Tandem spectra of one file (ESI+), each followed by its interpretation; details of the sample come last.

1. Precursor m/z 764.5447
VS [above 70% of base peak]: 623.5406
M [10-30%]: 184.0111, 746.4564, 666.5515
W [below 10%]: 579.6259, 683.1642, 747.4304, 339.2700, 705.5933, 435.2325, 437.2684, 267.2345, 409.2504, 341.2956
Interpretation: Ion formula probably C40H79NO10P+. Class: Glycerophospholipids. (p = 0.58). tR 2175 s.
Fragment ions: m/z 437.2684 C21H42O7P+; m/z 339.2700 C24H35O+

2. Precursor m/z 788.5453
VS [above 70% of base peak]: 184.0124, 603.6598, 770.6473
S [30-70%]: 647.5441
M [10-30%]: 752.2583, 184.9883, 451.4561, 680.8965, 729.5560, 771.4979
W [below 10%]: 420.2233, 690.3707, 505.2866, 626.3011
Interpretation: Ion formula probably C42H79NO10P+. tR 2098 s.

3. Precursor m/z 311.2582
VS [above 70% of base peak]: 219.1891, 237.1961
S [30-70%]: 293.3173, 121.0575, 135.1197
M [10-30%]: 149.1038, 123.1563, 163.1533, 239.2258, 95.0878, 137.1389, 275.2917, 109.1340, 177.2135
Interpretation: Ion formula C19H35O3+; adduct and structure open. This scan alone may not settle the call. Much of the strong signal is not assigned to this ion. tR 2186 s.

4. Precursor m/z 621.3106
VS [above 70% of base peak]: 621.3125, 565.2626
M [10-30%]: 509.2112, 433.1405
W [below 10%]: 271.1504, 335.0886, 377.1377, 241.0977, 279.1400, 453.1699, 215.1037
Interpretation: Ion formula C33H51O7P2+; adduct and structure open. This scan alone may not settle the call. tR 2166 s.

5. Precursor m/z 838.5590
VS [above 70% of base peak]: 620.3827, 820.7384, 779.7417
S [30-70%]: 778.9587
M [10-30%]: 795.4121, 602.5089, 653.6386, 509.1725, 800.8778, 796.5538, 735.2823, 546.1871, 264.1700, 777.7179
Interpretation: Ion formula probably C46H81NO10P+. This ion alone may not settle the call. tR 2169 s.

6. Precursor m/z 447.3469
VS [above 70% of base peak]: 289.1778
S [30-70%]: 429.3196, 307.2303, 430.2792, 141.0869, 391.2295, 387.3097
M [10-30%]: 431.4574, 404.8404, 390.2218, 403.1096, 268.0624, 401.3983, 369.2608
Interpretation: Ion formula probably C28H47O4+. tR 2129 s.

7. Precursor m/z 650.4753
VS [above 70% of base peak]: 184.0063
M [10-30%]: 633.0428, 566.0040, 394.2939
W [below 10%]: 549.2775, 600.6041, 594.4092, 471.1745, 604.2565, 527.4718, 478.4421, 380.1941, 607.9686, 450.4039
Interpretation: Ion formula probably C34H69NO8P+. This scan alone may not settle the call. tR 2111 s.

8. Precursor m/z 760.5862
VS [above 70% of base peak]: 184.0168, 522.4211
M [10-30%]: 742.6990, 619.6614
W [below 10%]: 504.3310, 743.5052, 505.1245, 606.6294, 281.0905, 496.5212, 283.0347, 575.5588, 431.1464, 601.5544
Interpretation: Ion formula C42H83NO8P+; adduct and structure open. This scan alone may not settle the call. tR 2150 s.

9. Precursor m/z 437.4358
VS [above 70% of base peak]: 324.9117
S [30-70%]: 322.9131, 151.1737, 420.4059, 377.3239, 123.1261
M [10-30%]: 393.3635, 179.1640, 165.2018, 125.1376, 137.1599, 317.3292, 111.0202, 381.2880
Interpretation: Ion formula C29H57O2+; adduct and structure open. This scan alone may not settle the call. Much of the strong signal is not assigned to this ion. tR 2100 s.

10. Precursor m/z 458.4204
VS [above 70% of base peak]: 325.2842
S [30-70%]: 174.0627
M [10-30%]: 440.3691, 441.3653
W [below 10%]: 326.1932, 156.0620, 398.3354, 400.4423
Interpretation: Ion formula C27H56NO4+; adduct and structure open. This scan alone may not settle the call. tR 2176 s.

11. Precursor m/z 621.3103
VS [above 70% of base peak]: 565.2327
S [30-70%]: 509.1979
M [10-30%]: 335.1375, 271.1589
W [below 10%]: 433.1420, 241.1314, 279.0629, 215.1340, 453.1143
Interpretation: Ion formula C33H51O7P2+; adduct and structure open. This scan alone may not settle the call. Much of the strong signal is not assigned to this ion. tR 2103 s.

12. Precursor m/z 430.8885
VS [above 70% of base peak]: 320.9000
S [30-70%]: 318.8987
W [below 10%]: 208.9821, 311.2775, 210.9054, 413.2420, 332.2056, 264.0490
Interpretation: Likely inorganic or metal-containing ion. This scan alone may not settle the call. (p = 0.78). tR 2093 s.

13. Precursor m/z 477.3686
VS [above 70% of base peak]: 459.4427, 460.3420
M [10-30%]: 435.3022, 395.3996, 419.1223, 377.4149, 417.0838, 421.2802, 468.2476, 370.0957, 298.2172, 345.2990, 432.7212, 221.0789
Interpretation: Ion formula probably C28H49N2O4+. tR 2104 s.

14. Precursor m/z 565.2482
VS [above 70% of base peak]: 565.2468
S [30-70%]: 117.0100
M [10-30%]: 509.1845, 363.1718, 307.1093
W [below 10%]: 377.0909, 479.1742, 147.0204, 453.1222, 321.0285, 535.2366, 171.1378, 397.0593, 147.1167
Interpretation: Losses from the precursor: CH2O to 535.2366, C4H8 to 509.1845. Fragments with one fitting formula: 147.1167 C11H15+. tR 2133 s.

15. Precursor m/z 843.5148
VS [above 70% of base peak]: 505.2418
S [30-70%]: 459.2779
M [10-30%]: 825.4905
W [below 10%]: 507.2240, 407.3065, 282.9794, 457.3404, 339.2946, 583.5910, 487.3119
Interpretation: Ion formula probably C46H77NaO10P+. This scan alone may not settle the call. tR 2179 s.

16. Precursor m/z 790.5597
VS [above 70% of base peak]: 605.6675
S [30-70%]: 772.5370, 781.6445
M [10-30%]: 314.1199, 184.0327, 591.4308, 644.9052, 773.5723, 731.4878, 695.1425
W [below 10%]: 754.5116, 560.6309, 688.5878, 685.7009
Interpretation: Ion formula probably C42H81NO10P+. This scan alone may not settle the call. tR 2099 s.

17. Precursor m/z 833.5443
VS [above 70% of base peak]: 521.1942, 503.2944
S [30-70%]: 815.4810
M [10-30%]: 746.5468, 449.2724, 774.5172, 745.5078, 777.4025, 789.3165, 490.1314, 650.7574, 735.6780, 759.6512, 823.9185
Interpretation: Ion formula probably C46H78N2O9P+. This scan alone may not settle the call. tR 2147 s.

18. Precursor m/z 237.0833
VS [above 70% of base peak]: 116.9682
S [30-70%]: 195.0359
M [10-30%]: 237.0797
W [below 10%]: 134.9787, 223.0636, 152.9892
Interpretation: Reads as calcium adduct ion (CaC8H21O3S+). (p = 0.93). tR 2169 s.

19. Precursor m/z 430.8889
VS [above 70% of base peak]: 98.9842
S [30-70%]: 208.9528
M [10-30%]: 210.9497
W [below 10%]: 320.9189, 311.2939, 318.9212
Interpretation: Likely inorganic or metal-containing ion. (p = 0.80). tR 2150 s.

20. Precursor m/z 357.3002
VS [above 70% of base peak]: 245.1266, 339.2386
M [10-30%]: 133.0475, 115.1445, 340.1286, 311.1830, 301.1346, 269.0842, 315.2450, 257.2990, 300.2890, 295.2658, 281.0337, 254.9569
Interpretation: Ion formula probably C21H41O4+. This scan alone may not settle the call. Much of the strong signal is not assigned to this ion. tR 2131 s.

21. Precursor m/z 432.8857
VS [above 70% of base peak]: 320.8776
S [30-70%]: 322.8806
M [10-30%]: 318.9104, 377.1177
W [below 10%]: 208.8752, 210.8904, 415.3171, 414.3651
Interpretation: Likely inorganic or metal-containing ion. This scan alone may not settle the call. (p = 0.78). tR 2138 s.

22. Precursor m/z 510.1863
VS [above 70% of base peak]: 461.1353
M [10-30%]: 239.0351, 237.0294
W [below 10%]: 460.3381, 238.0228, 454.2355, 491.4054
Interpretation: Ranked ion formulas (unconfirmed): C22H34NNaO9P+ (score 0.17, explains 75%). tR 2082 s.

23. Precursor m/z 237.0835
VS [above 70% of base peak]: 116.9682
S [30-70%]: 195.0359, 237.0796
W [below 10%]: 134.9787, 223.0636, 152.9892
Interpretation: Reads as calcium adduct ion (CaC8H21O3S+). (p = 0.93). tR 2105 s.

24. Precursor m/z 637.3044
VS [above 70% of base peak]: 581.2418
M [10-30%]: 637.3043, 525.1792
W [below 10%]: 393.0852, 184.0730, 337.0237
Interpretation: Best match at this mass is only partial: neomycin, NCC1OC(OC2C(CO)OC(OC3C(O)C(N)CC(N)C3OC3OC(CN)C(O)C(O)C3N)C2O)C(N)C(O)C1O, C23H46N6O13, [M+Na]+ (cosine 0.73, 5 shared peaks). Ranked ion formulas (unconfirmed): C33H49O10S+ (score 0.57, explains 100%). The first would be C33H48O10S as [M+H]+. Assuming C33H49O10S+: fragments: 581.2418 C29H41O10S+, 525.1792 C25H33O10S+, 393.0852 C15H21O10S+. Losses from the precursor: C4H8 to 581.2418. tR 2088 s.

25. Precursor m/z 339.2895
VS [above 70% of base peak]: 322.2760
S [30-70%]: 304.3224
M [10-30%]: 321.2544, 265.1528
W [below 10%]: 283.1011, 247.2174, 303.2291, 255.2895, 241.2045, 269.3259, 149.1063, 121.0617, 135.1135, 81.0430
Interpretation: Ion formula C21H39O3+; adduct and structure open. This scan alone may not settle the call. Much of the strong signal is not assigned to this ion. tR 2175 s.

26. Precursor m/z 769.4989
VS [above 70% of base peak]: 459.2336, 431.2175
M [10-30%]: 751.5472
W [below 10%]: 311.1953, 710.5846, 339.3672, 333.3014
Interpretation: Ion formula probably C40H75NaO10P+. This scan alone may not settle the call. (p = 0.64). tR 2183 s.
Fragment ions: m/z 459.2336 C19H40O10P+

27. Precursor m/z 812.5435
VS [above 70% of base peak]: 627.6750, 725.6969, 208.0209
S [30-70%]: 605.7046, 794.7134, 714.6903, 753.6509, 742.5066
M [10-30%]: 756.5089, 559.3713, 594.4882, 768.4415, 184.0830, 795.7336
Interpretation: Ion formula probably C44H79NO10P+. Much of the strong signal is not assigned to this ion. tR 2123 s.

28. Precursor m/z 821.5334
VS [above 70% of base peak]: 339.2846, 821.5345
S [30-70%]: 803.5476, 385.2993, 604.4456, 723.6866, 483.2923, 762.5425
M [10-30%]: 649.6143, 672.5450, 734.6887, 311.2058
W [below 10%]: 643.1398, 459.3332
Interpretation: Ion formula probably C46H78O10P+. This scan alone may not settle the call. Much of the strong signal is not assigned to this ion. tR 2187 s.

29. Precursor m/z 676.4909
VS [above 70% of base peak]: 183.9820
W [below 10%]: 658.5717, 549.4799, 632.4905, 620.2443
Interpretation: Ion formula probably C36H71NO8P+. This scan alone may not settle the call. Much of the strong signal is not assigned to this ion. tR 2178 s.

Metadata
Organism: Homo sapiens
MS platform: LTQ Orbitrap Velos
Preparation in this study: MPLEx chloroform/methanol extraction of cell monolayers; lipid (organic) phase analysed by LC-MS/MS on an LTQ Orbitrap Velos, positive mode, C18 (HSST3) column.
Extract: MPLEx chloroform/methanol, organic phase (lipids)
Strain: Calu-3
Material: cultured lung cells, lipid extract
Time: 12 h
Treatment: mock infection
Method: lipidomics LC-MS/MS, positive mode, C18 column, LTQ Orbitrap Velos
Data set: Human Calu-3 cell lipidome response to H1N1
